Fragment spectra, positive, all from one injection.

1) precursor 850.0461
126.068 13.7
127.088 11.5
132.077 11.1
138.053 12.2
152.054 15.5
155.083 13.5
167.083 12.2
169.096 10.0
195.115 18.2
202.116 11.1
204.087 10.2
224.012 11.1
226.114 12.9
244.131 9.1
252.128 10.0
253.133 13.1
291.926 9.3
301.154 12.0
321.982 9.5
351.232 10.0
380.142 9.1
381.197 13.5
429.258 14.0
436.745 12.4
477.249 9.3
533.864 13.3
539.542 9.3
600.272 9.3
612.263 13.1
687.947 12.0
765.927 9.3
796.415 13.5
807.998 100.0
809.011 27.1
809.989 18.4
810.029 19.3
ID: Losses from the precursor: C3H6 to 807.998. Small ions: 127.088 C6H11N2O+. Elutes at 3.3 min.

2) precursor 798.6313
83.038 5.4
86.099 5.5
95.054 6.6
138.053 7.0
145.137 6.2
146.989 6.6
183.811 7.3
183.876 5.7
184.076 100.0 (C12H10NO+)
185.071 9.9
186.078 14.3
187.217 6.4
195.005 13.2 (C5H8O6P+)
197.044 5.1
199.145 5.4
221.230 5.7
234.090 4.9
247.116 5.2
311.690 7.2
318.337 6.6
366.132 9.0
432.998 6.1
437.971 5.8
455.071 8.5
533.378 4.9
603.374 7.3
606.698 5.4
649.344 5.3
656.562 5.6
742.421 5.3
753.359 6.2
759.520 5.4
778.438 5.2
783.499 5.1
796.622 10.0
796.977 5.7
ID: Best ion formula, uncertain: C46H89NO7P+. A better scan would help confirm this. Elutes at 7.2 min.

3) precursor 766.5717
86.099 17.1
119.081 6.5
120.967 12.4
126.059 6.9
131.899 7.0
133.100 11.5 (C10H13+)
146.991 8.5
164.008 14.8
184.075 100.0 (C12H10NO+)
185.078 6.6
187.146 7.9
198.921 6.7
204.085 7.0
214.075 6.3
264.271 8.9
417.235 7.5
441.243 6.6 (C23H38O6P+)
475.267 6.5
504.146 6.6
504.361 6.5 (C30H51NO3P+)
508.360 7.1
562.518 7.3 (C36H68NO3+)
563.527 6.7
577.525 15.1
578.499 6.9
580.523 7.3
585.534 7.4
591.833 8.7
595.092 9.7
628.545 9.3 (C37H75NO4P+)
629.540 7.5
707.500 9.0 (C41H72O7P+)
710.533 9.7
725.514 8.7
738.083 7.0
766.567 11.1 (precursor)
ID: Best ion formula, uncertain: C44H81NO7P+. Likely class: Glycerophospholipids. Elutes at 7.8 min.

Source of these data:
Mass spectrometer: maXis
Run type: blank
Project: CF Strains ASM Media
